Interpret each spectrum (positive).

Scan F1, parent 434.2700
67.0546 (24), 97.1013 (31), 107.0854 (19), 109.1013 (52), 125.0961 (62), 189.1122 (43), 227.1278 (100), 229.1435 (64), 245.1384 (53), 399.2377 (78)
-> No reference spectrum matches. No confident formula. By mass alone: 109.1013 C8H13+, 107.0854 C8H11+, 97.1013 C7H13+, 67.0546 C5H7+. RT 4.3 min.

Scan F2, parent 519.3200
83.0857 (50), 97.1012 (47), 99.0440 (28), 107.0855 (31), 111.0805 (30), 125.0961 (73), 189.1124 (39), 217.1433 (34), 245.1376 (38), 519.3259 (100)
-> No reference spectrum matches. Candidate ion formulas, none certain: C25H48N2O7P+ (score 0.49, explains 100%). By mass alone: 107.0855 C8H11+, 97.1012 C7H13+, 83.0857 C6H11+. RT 4.3 min.

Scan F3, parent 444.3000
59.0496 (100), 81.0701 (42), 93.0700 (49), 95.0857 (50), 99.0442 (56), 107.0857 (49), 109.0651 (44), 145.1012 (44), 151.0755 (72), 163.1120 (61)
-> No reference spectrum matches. No confident formula. By mass alone: 163.1120 C11H15O+, 145.1012 C11H13+, 109.0651 C7H9O+, 107.0857 C8H11+, 95.0857 C7H11+, 93.0700 C7H9+, 81.0701 C6H9+, 59.0496 C3H7O+. RT 4.3 min.

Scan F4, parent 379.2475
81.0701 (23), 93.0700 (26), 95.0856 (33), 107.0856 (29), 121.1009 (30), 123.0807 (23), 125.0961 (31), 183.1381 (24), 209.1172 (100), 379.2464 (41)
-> C22H35O5+; most likely C22H34O5 as [M+H]+. No structure assigned. (p = 0.83). RT 4.3 min.
Fragment ions: 379.2464 C22H35O5+ (precursor) | 209.1172 C12H17O3+ | 183.1381 C11H19O2+ | 107.0856 C8H11+ | 95.0856 C7H11+ | 93.0700 C7H9+ | 81.0701 C6H9+

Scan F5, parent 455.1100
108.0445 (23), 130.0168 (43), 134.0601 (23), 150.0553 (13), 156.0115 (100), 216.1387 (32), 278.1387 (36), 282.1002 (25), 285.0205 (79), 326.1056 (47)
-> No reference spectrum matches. No confident formula. RT 4.3 min.

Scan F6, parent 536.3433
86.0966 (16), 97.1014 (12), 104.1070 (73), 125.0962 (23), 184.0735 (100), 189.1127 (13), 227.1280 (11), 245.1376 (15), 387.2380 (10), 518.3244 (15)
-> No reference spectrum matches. No confident formula. By mass alone: 104.1070 C5H14NO+, 97.1014 C7H13+, 86.0966 C5H12N+. RT 4.3 min.

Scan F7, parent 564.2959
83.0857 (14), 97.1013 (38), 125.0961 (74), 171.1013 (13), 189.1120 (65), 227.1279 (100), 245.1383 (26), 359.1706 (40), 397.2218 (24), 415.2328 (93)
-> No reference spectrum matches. No confident formula. By mass alone: 97.1013 C7H13+, 83.0857 C6H11+. RT 4.3 min.

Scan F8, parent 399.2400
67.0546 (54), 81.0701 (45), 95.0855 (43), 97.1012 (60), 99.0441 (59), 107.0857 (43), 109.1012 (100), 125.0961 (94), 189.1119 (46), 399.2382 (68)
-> C21H35O7+; most likely C21H34O7 as [M+H]+. No structure assigned. (p = 0.85). RT 4.3 min.
Fragment ions: 399.2382 C21H35O7+ (precursor) | 189.1119 C9H17O4+ | 109.1012 C8H13+ | 107.0857 C8H11+ | 99.0441 C5H7O2+ | 97.1012 C7H13+ | 95.0855 C7H11+ | 81.0701 C6H9+ | 67.0546 C5H7+

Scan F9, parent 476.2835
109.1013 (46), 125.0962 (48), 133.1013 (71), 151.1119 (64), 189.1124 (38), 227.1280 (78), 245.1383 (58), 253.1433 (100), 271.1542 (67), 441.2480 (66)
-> C23H42NO9+; most likely C23H38O9 as [M+NH4]+. No structure assigned. A better scan would help confirm this. (p = 0.71). RT 4.3 min.
Fragment ions: 441.2480 C23H37O8+ loss of H2O + NH3 | 271.1542 C14H23O5+ | 253.1433 C14H21O4+ | 245.1383 C12H21O5+ | 227.1280 C12H19O4+ | 189.1124 C9H17O4+ | 151.1119 C10H15O+ | 109.1013 C8H13+

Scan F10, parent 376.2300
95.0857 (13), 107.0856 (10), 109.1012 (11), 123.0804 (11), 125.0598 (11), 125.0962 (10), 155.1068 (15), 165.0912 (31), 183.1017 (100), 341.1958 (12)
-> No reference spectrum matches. Candidate ion formulas, none certain: C16H35NNaO7+ (score 0.81, explains 95%). Top candidate: [M+Na]+ of C16H35NO7. If C16H35NNaO7+: peaks explained: 183.1017 C10H15O3+, 165.0912 C10H13O2+, 155.1068 C9H15O2+, 125.0598 C7H9O2+, 109.1012 C8H13+, 107.0856 C8H11+, 95.0857 C7H11+. RT 4.3 min.

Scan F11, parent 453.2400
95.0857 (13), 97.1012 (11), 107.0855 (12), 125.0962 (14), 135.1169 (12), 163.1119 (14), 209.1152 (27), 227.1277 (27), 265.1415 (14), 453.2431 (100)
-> Ion formula probably C26H38KO4+. This ion alone may not settle the call. (p = 0.78). RT 4.3 min.
Fragment ions: 453.2431 C26H38KO4+ (precursor) | 227.1277 C12H19O4+ | 163.1119 C11H15O+ | 135.1169 C10H15+ | 107.0855 C8H11+ | 97.1012 C7H13+ | 95.0857 C7H11+

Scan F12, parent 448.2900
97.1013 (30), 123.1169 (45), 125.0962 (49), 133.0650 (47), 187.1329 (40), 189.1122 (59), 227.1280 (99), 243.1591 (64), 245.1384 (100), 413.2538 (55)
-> Ion formula probably C22H42NO8+. RT 4.3 min.
Fragment ions: 413.2538 C22H37O7+ loss of H2O + NH3 | 245.1384 C12H21O5+ | 243.1591 C13H23O4+ | 227.1280 C12H19O4+ | 189.1122 C9H17O4+ | 187.1329 C10H19O3+ | 133.0650 C9H9O+ | 123.1169 C9H15+ | 97.1013 C7H13+

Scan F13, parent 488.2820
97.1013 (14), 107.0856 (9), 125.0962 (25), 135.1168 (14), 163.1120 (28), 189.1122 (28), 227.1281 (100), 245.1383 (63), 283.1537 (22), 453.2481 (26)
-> Ion formula probably C24H42NO9+. This ion alone may not settle the call. (p = 0.58). RT 4.3 min.
Fragment ions: 453.2481 C24H37O8+ loss of H2O + NH3 | 283.1537 C15H23O5+ | 245.1383 C12H21O5+ | 227.1281 C12H19O4+ | 189.1122 C9H17O4+ | 163.1120 C11H15O+ | 135.1168 C10H15+ | 107.0856 C8H11+ | 97.1013 C7H13+

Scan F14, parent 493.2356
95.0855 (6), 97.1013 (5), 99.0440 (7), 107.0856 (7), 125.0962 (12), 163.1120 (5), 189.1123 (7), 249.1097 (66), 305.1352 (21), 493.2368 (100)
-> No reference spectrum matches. No confident formula. By mass alone: 163.1120 C11H15O+, 107.0856 C8H11+, 97.1013 C7H13+, 95.0855 C7H11+. RT 4.4 min.

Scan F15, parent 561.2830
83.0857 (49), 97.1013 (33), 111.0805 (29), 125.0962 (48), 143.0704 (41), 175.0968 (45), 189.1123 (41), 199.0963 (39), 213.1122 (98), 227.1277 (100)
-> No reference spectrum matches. Candidate ion formulas, none certain: C27H46O10P+ (score 0.38, explains 100%). By mass alone: 97.1013 C7H13+, 83.0857 C6H11+. RT 4.4 min.

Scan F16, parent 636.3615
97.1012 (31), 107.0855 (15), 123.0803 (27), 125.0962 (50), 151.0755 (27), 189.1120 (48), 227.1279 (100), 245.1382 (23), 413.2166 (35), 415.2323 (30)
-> Ion formula probably C30H54NO13+. RT 4.4 min.
Fragment ions: 415.2323 C21H35O8+ | 413.2166 C21H33O8+ | 245.1382 C12H21O5+ | 227.1279 C12H19O4+ | 189.1120 C9H17O4+ | 151.0755 C9H11O2+ | 107.0855 C8H11+ | 97.1012 C7H13+

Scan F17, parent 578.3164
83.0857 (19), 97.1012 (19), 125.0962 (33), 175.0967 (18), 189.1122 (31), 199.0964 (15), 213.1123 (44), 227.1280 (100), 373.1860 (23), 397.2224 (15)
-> Ion formula probably C27H48NO12+. RT 4.4 min.
Fragment ions: 397.2224 C21H33O7+ | 373.1860 C18H29O8+ | 227.1280 C12H19O4+ | 213.1123 C11H17O4+ | 199.0964 C10H15O4+ | 189.1122 C9H17O4+ | 175.0967 C8H15O4+ | 97.1012 C7H13+ | 83.0857 C6H11+

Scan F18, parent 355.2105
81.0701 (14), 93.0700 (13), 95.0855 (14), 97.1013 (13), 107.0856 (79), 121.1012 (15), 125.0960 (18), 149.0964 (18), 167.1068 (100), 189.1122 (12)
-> C19H31O6+; most likely C19H30O6 as [M+H]+. No structure assigned. (p = 0.85). RT 4.4 min.
Fragment ions: 189.1122 C9H17O4+ | 167.1068 C10H15O2+ | 149.0964 C10H13O+ | 107.0856 C8H11+ | 97.1013 C7H13+ | 95.0855 C7H11+ | 93.0700 C7H9+ | 81.0701 C6H9+

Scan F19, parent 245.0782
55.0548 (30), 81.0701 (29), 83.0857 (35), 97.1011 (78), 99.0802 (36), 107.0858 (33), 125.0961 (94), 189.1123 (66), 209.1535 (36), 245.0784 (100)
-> Ion formula probably C12H14NaO4+. A better scan would help confirm this. (p = 0.84). RT 4.4 min.
Fragment ions: 245.0784 C12H14NaO4+ (precursor) | 107.0858 C8H11+ | 99.0802 C6H11O+ | 83.0857 C6H11+ | 81.0701 C6H9+ | 55.0548 C4H7+

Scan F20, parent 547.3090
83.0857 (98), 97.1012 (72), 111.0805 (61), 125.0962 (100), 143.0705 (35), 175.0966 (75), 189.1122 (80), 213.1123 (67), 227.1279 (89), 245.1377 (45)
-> Ion formula probably C27H47O11+. RT 4.4 min.
Fragment ions: 245.1377 C12H21O5+ | 227.1279 C12H19O4+ | 213.1123 C11H17O4+ | 189.1122 C9H17O4+ | 175.0966 C8H15O4+ | 143.0705 C7H11O3+ | 111.0805 C7H11O+ | 97.1012 C7H13+ | 83.0857 C6H11+

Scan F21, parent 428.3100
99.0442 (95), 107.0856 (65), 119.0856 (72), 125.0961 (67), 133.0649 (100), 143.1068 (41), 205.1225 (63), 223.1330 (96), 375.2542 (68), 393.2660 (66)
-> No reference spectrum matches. No confident formula. By mass alone: 119.0856 C9H11+, 107.0856 C8H11+. RT 4.4 min.

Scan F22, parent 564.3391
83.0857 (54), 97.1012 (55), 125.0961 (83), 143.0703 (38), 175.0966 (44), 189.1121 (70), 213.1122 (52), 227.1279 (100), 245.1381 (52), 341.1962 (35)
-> Ion formula probably C27H50NO11+. RT 4.4 min.
Fragment ions: 341.1962 C18H29O6+ | 245.1381 C12H21O5+ | 227.1279 C12H19O4+ | 213.1122 C11H17O4+ | 189.1121 C9H17O4+ | 175.0966 C8H15O4+ | 143.0703 C7H11O3+ | 97.1012 C7H13+ | 83.0857 C6H11+

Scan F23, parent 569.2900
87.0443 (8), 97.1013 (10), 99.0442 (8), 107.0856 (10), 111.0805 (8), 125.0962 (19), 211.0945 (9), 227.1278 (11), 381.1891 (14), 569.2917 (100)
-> C27H46NaO11+; most likely C27H46O11 as [M+Na]+. No structure assigned. This ion alone may not settle the call. (p = 0.72). RT 4.4 min.
Fragment ions: 569.2917 C27H46NaO11+ (precursor) | 227.1278 C12H19O4+ | 211.0945 C9H16NaO4+ | 111.0805 C7H11O+ | 107.0856 C8H11+ | 99.0442 C5H7O2+ | 97.1013 C7H13+ | 87.0443 C4H7O2+

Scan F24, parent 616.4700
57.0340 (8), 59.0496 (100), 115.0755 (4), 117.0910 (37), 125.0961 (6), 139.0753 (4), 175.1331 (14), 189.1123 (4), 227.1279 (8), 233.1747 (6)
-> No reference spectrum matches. Candidate ion formulas, none certain: C34H67NO6P+ (score 0.60, explains 97%). Top candidate: [M+H]+ of C34H66NO6P. If C34H67NO6P+: fragment formulas: 175.1331 C9H19O3+, 117.0910 C6H13O2+, 115.0755 C6H11O2+, 59.0496 C3H7O+, 57.0340 C3H5O+. RT 4.4 min.

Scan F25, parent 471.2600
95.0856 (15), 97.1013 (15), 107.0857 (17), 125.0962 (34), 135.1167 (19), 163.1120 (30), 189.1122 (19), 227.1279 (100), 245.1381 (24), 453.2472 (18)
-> C24H39O9+; most likely C24H38O9 as [M+H]+. No structure assigned. (p = 0.82). RT 4.4 min.
Fragment ions: 453.2472 C24H37O8+ loss of H2O | 245.1381 C12H21O5+ | 227.1279 C12H19O4+ | 189.1122 C9H17O4+ | 163.1120 C11H15O+ | 135.1167 C10H15+ | 107.0857 C8H11+ | 97.1013 C7H13+ | 95.0856 C7H11+

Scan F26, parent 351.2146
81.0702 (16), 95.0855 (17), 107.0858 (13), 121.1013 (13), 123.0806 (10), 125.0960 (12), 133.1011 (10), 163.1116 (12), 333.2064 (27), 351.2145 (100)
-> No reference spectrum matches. No confident formula. By mass alone: 107.0858 C8H11+, 95.0855 C7H11+, 81.0702 C6H9+. RT 4.5 min.

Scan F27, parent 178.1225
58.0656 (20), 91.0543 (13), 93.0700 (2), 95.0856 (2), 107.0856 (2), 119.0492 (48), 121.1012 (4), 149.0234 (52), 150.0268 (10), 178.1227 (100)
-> C11H16NO+; most likely C11H16NO as [M]+. No structure assigned. (p = 0.90). RT 4.5 min.
Structure candidates for C11H16NO [M]+, most likely first: (2-formylphenyl)methyl-trimethylazanium, C[N+](C)(C)Cc1ccccc1C=O: 30% | (3-formylphenyl)methyl-trimethylazanium, C[N+](C)(C)Cc1cccc(C=O)c1: 25% | trimethyl(phenacyl)azanium, C[N+](C)(C)CC(=O)c1ccccc1: 9% | none of these: 36%
Fragment ions: 178.1227 C11H16NO+ (precursor) | 119.0492 C8H7O+ loss of C3H9N | 107.0856 C8H11+ loss of C3H5NO | 91.0543 C7H7+ loss of C4H9NO | 58.0656 C3H8N+

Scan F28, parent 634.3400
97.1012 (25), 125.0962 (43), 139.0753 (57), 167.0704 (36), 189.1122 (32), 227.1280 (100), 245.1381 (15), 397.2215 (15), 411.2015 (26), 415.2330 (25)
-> Ion formula probably C30H52NO13+. (p = 0.69). RT 4.5 min.
Fragment ions: 415.2330 C21H35O8+ | 411.2015 C21H31O8+ | 397.2215 C21H33O7+ | 245.1381 C12H21O5+ | 227.1280 C12H19O4+ | 189.1122 C9H17O4+ | 167.0704 C9H11O3+ | 139.0753 C8H11O2+ | 97.1012 C7H13+

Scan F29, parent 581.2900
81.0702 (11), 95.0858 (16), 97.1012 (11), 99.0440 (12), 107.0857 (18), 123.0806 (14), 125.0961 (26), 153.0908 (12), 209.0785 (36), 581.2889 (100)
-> Tentatively taurolithocholate sulfate, CC(CCC(=O)NCCS(=O)(=O)O)C1CCC2C3CCC4CC(OS(=O)(=O)O)CCC4(C)C3CCC12C (C26H45NO8S2, [M+NH4]+). A better scan would help confirm this. (p = 0.69). RT 4.5 min.
Structure candidates for C26H45NO8S2 [M+NH4]+, most likely first: taurolithocholate sulfate, CC(CCC(=O)NCCS(=O)(=O)O)C1CCC2C3CCC4CC(OS(=O)(=O)O)CCC4(C)C3CCC12C: 69% | none of these: 31%
Fragment ions: 581.2889 C26H49N2O8S2+ (precursor) | 209.0785 C7H17N2OS2+ | 153.0908 C9H13O2+ | 107.0857 C8H11+ | 99.0440 C5H7O2+ | 97.1012 C7H13+ | 95.0858 C7H11+ | 81.0702 C6H9+

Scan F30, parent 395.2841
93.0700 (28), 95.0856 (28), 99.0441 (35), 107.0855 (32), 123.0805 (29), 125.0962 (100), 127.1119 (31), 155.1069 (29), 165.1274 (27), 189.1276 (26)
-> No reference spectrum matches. No confident formula. By mass alone: 155.1069 C9H15O2+, 107.0855 C8H11+, 95.0856 C7H11+, 93.0700 C7H9+. RT 4.5 min.

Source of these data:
Organism or sample type: Homo sapiens
Instrument: Q Exactive
Study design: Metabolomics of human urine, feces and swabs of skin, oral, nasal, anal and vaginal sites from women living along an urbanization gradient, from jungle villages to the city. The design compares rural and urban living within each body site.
This injection: extract: ethanol-water (9:1); material: vagina; method: C18 positive ESI, Q Exactive; clinical group: healthy
Data set: Amerindians UrbanizationGradient
Keywords: feces, urine, skin, urban
